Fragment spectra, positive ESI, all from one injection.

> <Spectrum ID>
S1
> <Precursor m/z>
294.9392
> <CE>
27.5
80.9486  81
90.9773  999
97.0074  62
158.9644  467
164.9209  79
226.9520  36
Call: Likely inorganic or metal-containing ion. Eluted at 4.5 min.

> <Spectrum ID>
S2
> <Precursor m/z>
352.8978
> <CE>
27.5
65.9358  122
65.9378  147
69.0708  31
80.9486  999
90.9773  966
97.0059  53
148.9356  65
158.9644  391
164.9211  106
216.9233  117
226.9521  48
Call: Likely inorganic or metal-containing ion. Eluted at 4.6 min.

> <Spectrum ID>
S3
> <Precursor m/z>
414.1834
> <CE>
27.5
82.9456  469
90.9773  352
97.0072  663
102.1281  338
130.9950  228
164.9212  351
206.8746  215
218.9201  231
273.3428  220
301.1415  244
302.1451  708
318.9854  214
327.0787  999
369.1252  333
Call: Neutral losses: C2H7N to 369.1252. By mass alone: 102.1281 C6H16N+. No confident formula. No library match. Eluted at 4.5 min.

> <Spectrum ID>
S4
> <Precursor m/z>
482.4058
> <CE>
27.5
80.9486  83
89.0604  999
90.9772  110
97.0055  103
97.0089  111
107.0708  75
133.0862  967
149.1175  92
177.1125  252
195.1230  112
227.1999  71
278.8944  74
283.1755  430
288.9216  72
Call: C25H56NO7+; most likely C25H52O7 as [M+NH4]+. No structure assigned. Eluted at 4.4 min.
Peaks: m/z 283.1755 C12H27O7+; m/z 195.1230 C8H19O5+; m/z 149.1175 C7H17O3+; m/z 107.0708 C4H11O3+
Ranked candidates for C25H52O7 [M+NH4]+: CCCCCCCCCCCCCOCCOCCOCCOCCOCCOCCO, p=27%; CCCCCCCCCCCC(C)OCCOCCOCCOCCOCCOCCO (in silico), p=8%; none of these, p=65%

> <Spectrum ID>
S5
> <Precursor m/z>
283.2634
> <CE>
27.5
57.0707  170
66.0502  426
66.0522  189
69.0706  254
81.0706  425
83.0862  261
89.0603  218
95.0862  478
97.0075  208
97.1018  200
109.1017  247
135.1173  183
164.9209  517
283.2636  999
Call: C18H35O2+; most likely C18H34O2 as [M+H]+. No structure assigned. Eluted at 4.5 min.
Peaks: m/z 283.2636 precursor; m/z 135.1173 C10H15+; m/z 109.1017 C8H13+; m/z 97.1018 C7H13+; m/z 95.0862 C7H11+; m/z 83.0862 C6H11+; m/z 81.0706 C6H9+; m/z 69.0706 C5H9+; m/z 57.0707 C4H9+

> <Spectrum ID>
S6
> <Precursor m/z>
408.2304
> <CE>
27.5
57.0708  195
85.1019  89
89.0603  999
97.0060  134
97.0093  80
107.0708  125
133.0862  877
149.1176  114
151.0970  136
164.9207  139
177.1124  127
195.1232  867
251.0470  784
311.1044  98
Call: By mass alone: 151.0970 C6H15O4+, 149.1176 C7H17O3+, 133.0862 C6H13O3+, 107.0708 C4H11O3+, 89.0603 C4H9O2+. No confident formula. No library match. The spectrum may be mixed. Eluted at 4.6 min.

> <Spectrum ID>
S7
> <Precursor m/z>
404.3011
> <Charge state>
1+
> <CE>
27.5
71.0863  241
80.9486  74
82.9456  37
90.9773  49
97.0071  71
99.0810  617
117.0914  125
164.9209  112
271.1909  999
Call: [M+NH4]+ of C21H38O6; best candidate, uncertain: Tricaproin (C6:0), CCCCCC(=O)OCC(COC(=O)CCCCC)OC(=O)CCCCC. Eluted at 4.5 min.
Peaks: m/z 271.1909 C15H27O4+; m/z 117.0914 C6H13O2+; m/z 99.0810 C6H11O+; m/z 71.0863 C5H11+
Ranked candidates for C21H38O6 [M+NH4]+: Tricaproin (C6:0), CCCCCC(=O)OCC(COC(=O)CCCCC)OC(=O)CCCCC, p=61%; none of these, p=39%

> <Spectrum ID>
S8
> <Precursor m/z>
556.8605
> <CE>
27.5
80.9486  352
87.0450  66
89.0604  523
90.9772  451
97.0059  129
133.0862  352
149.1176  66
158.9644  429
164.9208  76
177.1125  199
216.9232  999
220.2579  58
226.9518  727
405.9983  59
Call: Likely inorganic or metal-containing ion. Eluted at 4.6 min.

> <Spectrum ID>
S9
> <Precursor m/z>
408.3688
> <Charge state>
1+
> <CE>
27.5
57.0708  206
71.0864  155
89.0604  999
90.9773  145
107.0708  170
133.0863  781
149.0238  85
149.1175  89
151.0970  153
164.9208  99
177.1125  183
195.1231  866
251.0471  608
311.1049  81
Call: Tentative composition C22H50NO5+. Eluted at 4.6 min.
Peaks: m/z 195.1231 C8H19O5+; m/z 151.0970 C6H15O4+; m/z 149.1175 C7H17O3+; m/z 107.0708 C4H11O3+; m/z 71.0864 C5H11+; m/z 57.0708 C4H9+
Ranked candidates for C22H46O5 [M+NH4]+: 2-[2-[2-(2-tetradecoxyethoxy)ethoxy]ethoxy]ethanol, CCCCCCCCCCCCCCOCCOCCOCCOCCO, p=39%; CCCCCCCCCCCCC(C)OCCOCCOCCOCCO (in silico), p=3%; none of these, p=58%

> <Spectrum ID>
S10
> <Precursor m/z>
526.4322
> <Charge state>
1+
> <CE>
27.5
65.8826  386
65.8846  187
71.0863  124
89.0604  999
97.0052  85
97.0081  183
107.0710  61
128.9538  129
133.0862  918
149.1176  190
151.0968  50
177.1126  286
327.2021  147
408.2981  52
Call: C27H60NO8+; most likely C27H56O8 as [M+NH4]+. No structure assigned. Eluted at 4.5 min.
Peaks: m/z 327.2021 C14H31O8+; m/z 151.0968 C6H15O4+; m/z 149.1176 C7H17O3+; m/z 107.0710 C4H11O3+; m/z 71.0863 C5H11+
Ranked candidates for C27H56O8 [M+NH4]+: CCCCCCCCCCCCCOCCOCCOCCOCCOCCOCCOCCO, p=27%; CC(C)CCCCCCCCCCOCCOCCOCCOCCOCCOCCOCCO, p=7%; CCCCCCCCCCCC(C)OCCOCCOCCOCCOCCOCCOCCO (in silico), p=4%; none of these, p=62%

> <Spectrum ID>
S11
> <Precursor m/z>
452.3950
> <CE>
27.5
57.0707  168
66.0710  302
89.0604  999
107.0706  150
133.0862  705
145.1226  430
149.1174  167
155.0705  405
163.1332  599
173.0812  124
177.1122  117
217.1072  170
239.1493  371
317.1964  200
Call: C24H54NO6+; most likely C24H50O6 as [M+NH4]+. No structure assigned. The spectrum may be mixed. Eluted at 4.6 min.
Peaks: m/z 239.1493 C10H23O6+; m/z 173.0812 C8H13O4+; m/z 163.1332 C8H19O3+; m/z 155.0705 C8H11O3+; m/z 149.1174 C7H17O3+; m/z 145.1226 C8H17O2+; m/z 107.0706 C4H11O3+; m/z 57.0707 C4H9+
Ranked candidates for C24H50O6 [M+NH4]+: CCCCCCCCCCCCCCOCCOCCOCCOCCOCCO, p=19%; CCCCCCCCCCOCCOCCOCCOCCOCCOCCCC, p=9%; none of these, p=72%

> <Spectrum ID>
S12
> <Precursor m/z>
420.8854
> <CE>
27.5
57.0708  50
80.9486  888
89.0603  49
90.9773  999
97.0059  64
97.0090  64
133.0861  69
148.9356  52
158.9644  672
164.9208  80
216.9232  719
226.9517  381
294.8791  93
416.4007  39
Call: Likely inorganic or metal-containing ion. Eluted at 4.5 min.

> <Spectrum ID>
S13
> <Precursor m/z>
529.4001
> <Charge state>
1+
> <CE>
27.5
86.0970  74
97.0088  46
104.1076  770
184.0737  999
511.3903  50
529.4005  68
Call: By mass alone: 104.1076 C5H14NO+, 86.0970 C5H12N+. No confident formula. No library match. Eluted at 4.5 min.

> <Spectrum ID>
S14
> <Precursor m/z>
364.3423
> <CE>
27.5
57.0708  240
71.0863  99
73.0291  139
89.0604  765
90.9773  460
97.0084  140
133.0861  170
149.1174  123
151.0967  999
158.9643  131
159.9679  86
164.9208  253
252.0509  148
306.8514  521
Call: [M+NH4]+ of C20H42O4; a weak lead is 2-[2-(2-tetradecoxyethoxy)ethoxy]ethanol, CCCCCCCCCCCCCCOCCOCCOCCO or something close to it. Eluted at 4.5 min.
Peaks: m/z 151.0967 C6H15O4+; m/z 149.1174 C7H17O3+; m/z 73.0291 C3H5O2+; m/z 71.0863 C5H11+; m/z 57.0708 C4H9+
Ranked candidates for C20H42O4 [M+NH4]+: 2-[2-(2-tetradecoxyethoxy)ethoxy]ethanol, CCCCCCCCCCCCCCOCCOCCOCCO, p=60%; none of these, p=40%

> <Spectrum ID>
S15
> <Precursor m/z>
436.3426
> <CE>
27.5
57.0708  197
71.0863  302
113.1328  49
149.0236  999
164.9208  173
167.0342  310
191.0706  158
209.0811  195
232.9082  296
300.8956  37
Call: [M+NH4]+ of C26H42O4; a weak lead is Diisononyl phthalate, CC(C)CCCCCCOC(=O)c1ccccc1C(=O)OCCCCCCC(C)C or something close to it. Eluted at 4.6 min.
Peaks: m/z 209.0811 C11H13O4+; m/z 191.0706 C11H11O3+; m/z 167.0342 C8H7O4+; m/z 149.0236 C8H5O3+; m/z 113.1328 C8H17+; m/z 71.0863 C5H11+; m/z 57.0708 C4H9+
Ranked candidates for C26H42O4 [M+NH4]+: Diisononyl phthalate, CC(C)CCCCCCOC(=O)c1ccccc1C(=O)OCCCCCCC(C)C, p=27%; 3-O-pentadecyl 1-O-propyl benzene-1,3-dicarboxylate, CCCCCCCCCCCCCCCOC(=O)c1cccc(C(=O)OCCC)c1, p=3%; Dinonyl phthalate, CCCCCCCCCOC(=O)c1ccccc1C(=O)OCCCCCCCCC, p=3%; Octyl decyl phthalate, CCCCCCCCCCOC(=O)c1ccccc1C(=O)OCCCCCCCC, p=3%; none of these, p=64%

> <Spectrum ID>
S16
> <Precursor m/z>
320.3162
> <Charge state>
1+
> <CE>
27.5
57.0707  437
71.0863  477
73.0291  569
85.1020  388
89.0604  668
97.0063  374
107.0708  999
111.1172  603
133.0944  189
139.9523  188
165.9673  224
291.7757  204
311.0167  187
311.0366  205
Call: [M+NH4]+ of C18H38O3; a weak lead is 2-(2-tetradecoxyethoxy)ethanol, CCCCCCCCCCCCCCOCCOCCO or something close to it. Eluted at 4.6 min.
Peaks: m/z 111.1172 C8H15+; m/z 107.0708 C4H11O3+; m/z 85.1020 C6H13+; m/z 73.0291 C3H5O2+; m/z 71.0863 C5H11+; m/z 57.0707 C4H9+
Ranked candidates for C18H38O3 [M+NH4]+: 2-(2-tetradecoxyethoxy)ethanol, CCCCCCCCCCCCCCOCCOCCO, p=53%; none of these, p=47%

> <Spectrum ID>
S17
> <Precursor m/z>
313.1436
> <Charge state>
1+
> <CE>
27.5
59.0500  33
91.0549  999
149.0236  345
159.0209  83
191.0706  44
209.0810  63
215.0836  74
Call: Likely Benzyl butyl phthalate, CCCCOC(=O)c1ccccc1C(=O)OCc1ccccc1 or a close isomer (C19H20O4, [M+H]+). Eluted at 4.5 min.
Peaks: m/z 209.0810 C11H13O4+; m/z 191.0706 C11H11O3+; m/z 149.0236 C8H5O3+; m/z 91.0549 C7H7+
Ranked candidates for C19H20O4 [M+H]+: Benzyl butyl phthalate, CCCCOC(=O)c1ccccc1C(=O)OCc1ccccc1, p=83%; none of these, p=17%

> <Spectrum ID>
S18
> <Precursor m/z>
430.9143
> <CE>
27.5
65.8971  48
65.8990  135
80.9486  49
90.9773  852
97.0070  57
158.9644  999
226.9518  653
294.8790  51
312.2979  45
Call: Likely salt cluster ion: C6H6O12Na7+. Eluted at 4.6 min.

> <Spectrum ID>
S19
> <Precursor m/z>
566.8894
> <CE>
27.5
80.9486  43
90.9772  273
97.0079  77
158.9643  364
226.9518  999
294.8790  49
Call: Likely inorganic or metal-containing ion. Eluted at 4.5 min.

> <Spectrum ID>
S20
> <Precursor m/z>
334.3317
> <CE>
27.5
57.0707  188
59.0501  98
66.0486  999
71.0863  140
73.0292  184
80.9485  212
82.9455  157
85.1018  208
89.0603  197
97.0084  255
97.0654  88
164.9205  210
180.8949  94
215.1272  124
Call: Tentative composition C19H44NO3+. This scan alone may not settle the call. Some main peaks are unassigned, so the spectrum may be mixed. Eluted at 4.6 min.

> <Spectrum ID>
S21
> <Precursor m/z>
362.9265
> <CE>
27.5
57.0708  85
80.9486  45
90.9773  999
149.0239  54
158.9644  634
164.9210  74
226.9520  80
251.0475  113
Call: Likely salt cluster ion: C5H5O10Na6+. Eluted at 4.7 min.

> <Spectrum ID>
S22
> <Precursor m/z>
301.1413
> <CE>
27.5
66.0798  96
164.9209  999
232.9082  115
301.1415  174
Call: Ion formula C16H22NaO4+; adduct and structure open. Another ion of the same compound would help confirm this. Some main peaks are unassigned, so the spectrum may be mixed. Eluted at 4.5 min.

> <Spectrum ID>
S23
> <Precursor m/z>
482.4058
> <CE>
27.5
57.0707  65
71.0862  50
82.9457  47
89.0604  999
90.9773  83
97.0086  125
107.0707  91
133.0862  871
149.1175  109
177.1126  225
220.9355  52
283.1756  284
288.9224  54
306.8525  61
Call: C25H56NO7+; most likely C25H52O7 as [M+NH4]+. No structure assigned. Eluted at 4.6 min.
Peaks: m/z 283.1756 C12H27O7+; m/z 149.1175 C7H17O3+; m/z 107.0707 C4H11O3+; m/z 71.0862 C5H11+; m/z 57.0707 C4H9+
Ranked candidates for C25H52O7 [M+NH4]+: CCCCCCCCCCCCCOCCOCCOCCOCCOCCOCCO, p=27%; CCCCCCCCCCCC(C)OCCOCCOCCOCCOCCOCCO (in silico), p=8%; none of these, p=65%

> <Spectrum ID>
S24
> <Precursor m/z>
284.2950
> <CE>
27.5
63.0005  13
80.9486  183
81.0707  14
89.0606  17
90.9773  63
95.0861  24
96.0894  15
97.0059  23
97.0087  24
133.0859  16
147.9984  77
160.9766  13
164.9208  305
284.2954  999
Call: No confident formula. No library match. The spectrum may be mixed. Eluted at 4.5 min.

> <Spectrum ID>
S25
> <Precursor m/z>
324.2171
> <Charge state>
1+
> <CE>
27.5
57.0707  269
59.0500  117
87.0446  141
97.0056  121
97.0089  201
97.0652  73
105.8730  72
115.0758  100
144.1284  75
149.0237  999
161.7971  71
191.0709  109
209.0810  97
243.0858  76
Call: C18H30NO4+; most likely C18H26O4 as [M+NH4]+. No structure assigned. Likely class: Benzene and substituted derivatives. Eluted at 4.6 min.
Peaks: m/z 209.0810 C11H13O4+; m/z 149.0237 C8H5O3+; m/z 115.0758 C6H11O2+; m/z 97.0652 C6H9O+; m/z 87.0446 C4H7O2+; m/z 59.0500 C3H7O+; m/z 57.0707 C4H9+
Ranked candidates for C18H26O4 [M+NH4]+: 2-O-heptyl 1-O-propyl benzene-1,2-dicarboxylate, CCCCCCCOC(=O)c1ccccc1C(=O)OCCC, p=16%; CCCOC(=O)c1ccccc1C(=O)OC(C(C)C)C(C)C, p=6%; 4-O-heptyl 1-O-propyl benzene-1,4-dicarboxylate, CCCCCCCOC(=O)c1ccc(C(=O)OCCC)cc1, p=5%; 3-O-heptyl 1-O-propyl benzene-1,3-dicarboxylate, CCCCCCCOC(=O)c1cccc(C(=O)OCCC)c1, p=3%; none of these, p=70%

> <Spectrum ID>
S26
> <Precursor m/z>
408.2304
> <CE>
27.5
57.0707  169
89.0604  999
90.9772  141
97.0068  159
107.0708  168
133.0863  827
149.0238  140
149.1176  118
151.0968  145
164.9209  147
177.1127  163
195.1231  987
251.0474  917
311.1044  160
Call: By mass alone: 151.0968 C6H15O4+, 149.1176 C7H17O3+, 133.0863 C6H13O3+, 107.0708 C4H11O3+, 89.0604 C4H9O2+. No confident formula. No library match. The spectrum may be mixed. Eluted at 4.4 min.

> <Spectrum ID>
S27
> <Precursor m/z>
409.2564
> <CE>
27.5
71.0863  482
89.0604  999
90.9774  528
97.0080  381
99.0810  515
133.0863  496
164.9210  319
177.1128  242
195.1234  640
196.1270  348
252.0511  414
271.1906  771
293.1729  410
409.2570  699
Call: [M+Na]+ of C21H38O6; a weak lead is Tricaproin (C6:0), CCCCCC(=O)OCC(COC(=O)CCCCC)OC(=O)CCCCC or something close to it. The spectrum may be mixed. Eluted at 4.5 min.
Peaks: m/z 409.2570 precursor; m/z 293.1729 C15H26NaO4+; m/z 271.1906 C15H27O4+; m/z 195.1234 C8H19O5+; m/z 99.0810 C6H11O+; m/z 71.0863 C5H11+
Ranked candidates for C21H38O6 [M+Na]+: Tricaproin (C6:0), CCCCCC(=O)OCC(COC(=O)CCCCC)OC(=O)CCCCC, p=47%; 1,1-di(hexanoyloxy)propyl hexanoate, CCCCCC(=O)OC(CC)(OC(=O)CCCCC)OC(=O)CCCCC, p=3%; none of these, p=50%

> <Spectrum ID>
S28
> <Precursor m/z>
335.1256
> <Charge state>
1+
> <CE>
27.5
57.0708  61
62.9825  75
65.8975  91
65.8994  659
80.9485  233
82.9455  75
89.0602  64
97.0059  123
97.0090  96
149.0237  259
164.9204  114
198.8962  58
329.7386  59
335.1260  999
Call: Ion formula C19H20NaO4+; adduct and structure open. Another ion of the same compound would help confirm this. Eluted at 4.6 min.

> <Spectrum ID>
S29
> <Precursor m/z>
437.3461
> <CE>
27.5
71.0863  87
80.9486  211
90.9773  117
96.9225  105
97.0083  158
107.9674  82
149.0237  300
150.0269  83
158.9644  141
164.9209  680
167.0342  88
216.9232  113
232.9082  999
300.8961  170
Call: Ion formula C26H46NO4+; adduct and structure open. The selected precursor is its M+1 isotope peak. The spectrum may be mixed. Eluted at 4.5 min.

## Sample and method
Species: Homo sapiens
Acquired on: Thermo Q Exactive Orbitrap
Time: day 6
Strain: TERT-hWA
Material: Adipocyte spheroids
Treatment: adipogenic differentiation cocktail
Extract: ACN phase
Method: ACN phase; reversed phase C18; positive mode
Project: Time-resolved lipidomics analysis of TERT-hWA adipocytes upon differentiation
